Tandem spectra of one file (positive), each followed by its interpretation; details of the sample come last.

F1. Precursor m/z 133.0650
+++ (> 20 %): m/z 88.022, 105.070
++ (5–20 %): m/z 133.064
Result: Best ion formula, uncertain: C9H9O+. Some main peaks are unassigned, so the spectrum may be mixed. Retention 2.3 min.

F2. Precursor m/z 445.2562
+++ (> 20 %): m/z 335.219 [C18H32NaO4+]
++ (5–20 %): m/z 111.044 [C6H7O2+], 219.262, 317.210 [C18H30NaO3+], 445.254 [precursor]
+ (≤ 5 %): m/z 58.054, 83.050, 335.260
Result: Best ion formula, uncertain: C24H38NaO6+. Retention 5.3 min.

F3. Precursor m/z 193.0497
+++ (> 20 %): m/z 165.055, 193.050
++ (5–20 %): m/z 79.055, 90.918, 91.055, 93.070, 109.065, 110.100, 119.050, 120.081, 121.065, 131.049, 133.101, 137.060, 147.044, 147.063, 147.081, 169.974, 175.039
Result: Precursor loses H2O to 175.039, CO to 165.055, CH2O2 to 147.044, C2H2O3 to 119.050. Ranked ion formulas (unconfirmed): C10H9O4+ (47% of fragment height). Top candidate: [M+H]+ of C10H8O4. If C10H9O4+: peaks explained: 175.039 C10H7O3+, 165.055 C9H9O3+, 147.044 C9H7O2+, 137.060 C8H9O2+, 131.049 C9H7O+, 121.065 C8H9O+, 119.050 C8H7O+, 109.065 C7H9O+, 93.070 C7H9+, 91.055 C7H7+, 79.055 C6H7+. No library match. Retention 1.8 min.

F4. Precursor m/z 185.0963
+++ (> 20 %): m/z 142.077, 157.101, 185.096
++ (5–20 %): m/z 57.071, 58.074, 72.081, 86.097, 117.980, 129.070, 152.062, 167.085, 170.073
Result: Precursor loses H2O to 167.085, CO to 157.101. By mass alone: 129.070 C10H9+. Formula: undetermined. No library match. Retention 4.0 min.

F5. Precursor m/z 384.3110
+++ (> 20 %): m/z 74.097 [C4H12N+], 218.897
++ (5–20 %): m/z 57.071 [C4H9+], 218.923, 225.102, 239.117, 303.317
+ (≤ 5 %): m/z 63.963, 91.055
Result: Best ion formula, uncertain: C22H42NO4+. Retention 4.0 min.

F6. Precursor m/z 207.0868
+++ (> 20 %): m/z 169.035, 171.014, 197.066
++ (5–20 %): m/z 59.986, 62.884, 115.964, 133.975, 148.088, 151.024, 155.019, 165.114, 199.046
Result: Precursor loses C4H8 to 151.024. Formula: undetermined. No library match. Retention 4.9 min.

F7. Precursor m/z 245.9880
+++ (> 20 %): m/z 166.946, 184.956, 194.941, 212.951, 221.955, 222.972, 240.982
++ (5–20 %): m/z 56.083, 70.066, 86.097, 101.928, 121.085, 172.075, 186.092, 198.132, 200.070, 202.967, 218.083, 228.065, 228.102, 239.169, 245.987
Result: Likely inorganic or metal-containing ion. Retention 2.5 min.

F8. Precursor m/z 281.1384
+++ (> 20 %): m/z 91.058, 133.065 [C9H9O+], 266.999
++ (5–20 %): m/z 73.047
+ (≤ 5 %): m/z 83.050 [C5H7O+], 95.050, 105.071, 113.060, 184.877, 193.826, 225.042, 265.021, 273.889
Result: Composition C15H21O5+; not identified further. This scan alone may not settle the call. Retention 5.5 min.
Candidates, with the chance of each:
  Cc1ccc(C2OC(CO)C(O)C(C(O)CO)O2)cc1C as [M+H-H2O]+ 0.07
  Cc1ccc(C2OCC3OCC(O)C(O)C3O2)cc1C as [M+H]+ (in silico) 0.04
  something else 0.89

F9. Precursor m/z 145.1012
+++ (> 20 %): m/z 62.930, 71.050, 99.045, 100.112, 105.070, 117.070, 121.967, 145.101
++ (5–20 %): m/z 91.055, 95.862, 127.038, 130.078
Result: Best ion formula, uncertain: C11H13+. May be an in-source fragment. Some main peaks are unassigned, so the spectrum may be mixed. Retention 4.8 min.

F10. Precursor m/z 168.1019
+++ (> 20 %): m/z 122.097 [C8H12N+ loss of CH2O2], 168.102 [precursor]
++ (5–20 %): m/z 55.055 [C4H7+], 56.965, 68.050 [C4H6N+], 80.050 [C5H6N+ loss of C4H8O2]
+ (≤ 5 %): m/z 94.066, 116.966, 139.982
Result: [M+H]+ of C9H13NO2; best candidate, uncertain: 3-methyl-2-pyrrol-1-ylbutanoic acid, CC(C)C(C(=O)O)n1cccc1. Retention 3.4 min.
Candidates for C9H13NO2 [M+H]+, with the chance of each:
  3-methyl-2-pyrrol-1-ylbutanoic acid, CC(C)C(C(=O)O)n1cccc1 0.67
  2-methyl-2-pyrrol-1-ylbutanoic acid, CCC(C)(C(=O)O)n1cccc1 0.03
  something else 0.30

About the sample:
The study covers: Botrytis cinerea, Bacillus subtilis
Mass spectrometer: Q Exactive HF
Method: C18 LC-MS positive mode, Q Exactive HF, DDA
Dataset: Botrytis-Bacillus - Interaction
